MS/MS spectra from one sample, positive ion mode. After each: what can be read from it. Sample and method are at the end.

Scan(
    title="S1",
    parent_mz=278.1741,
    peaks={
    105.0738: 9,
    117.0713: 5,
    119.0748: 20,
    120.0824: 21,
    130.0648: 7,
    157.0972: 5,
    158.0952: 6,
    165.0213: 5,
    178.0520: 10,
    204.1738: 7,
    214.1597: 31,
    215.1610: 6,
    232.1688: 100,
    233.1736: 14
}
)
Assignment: Ion formula probably C16H24NO3+. A better scan would help confirm this. Retention 3.7 min.

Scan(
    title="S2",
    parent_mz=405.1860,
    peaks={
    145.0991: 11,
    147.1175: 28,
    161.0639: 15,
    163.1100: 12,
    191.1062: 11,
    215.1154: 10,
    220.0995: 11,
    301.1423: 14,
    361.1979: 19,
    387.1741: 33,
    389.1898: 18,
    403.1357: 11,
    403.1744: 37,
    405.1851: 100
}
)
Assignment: Losses from the precursor: CO2 to 361.1979. By mass alone: 147.1175 C11H15+. No confident formula. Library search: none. Retention 3.7 min.

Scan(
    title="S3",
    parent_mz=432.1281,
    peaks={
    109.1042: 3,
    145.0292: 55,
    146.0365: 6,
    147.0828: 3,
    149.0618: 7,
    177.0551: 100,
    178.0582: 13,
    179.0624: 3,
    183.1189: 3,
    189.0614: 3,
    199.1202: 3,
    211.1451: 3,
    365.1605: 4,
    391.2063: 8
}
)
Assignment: Ion formula probably C21H22NO9+. Estimated probability 0.60. Retention 4.4 min.
Fragment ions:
  m/z 177.0551 C10H9O3+
  m/z 145.0292 C9H5O2+

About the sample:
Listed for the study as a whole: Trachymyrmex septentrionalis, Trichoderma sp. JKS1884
Mass spectrometer: maXis
Sample metadata: time: day 0; treatment: untreated (dry); extract: dichloromethane:methanol 2:1; material: fungus garden
Project: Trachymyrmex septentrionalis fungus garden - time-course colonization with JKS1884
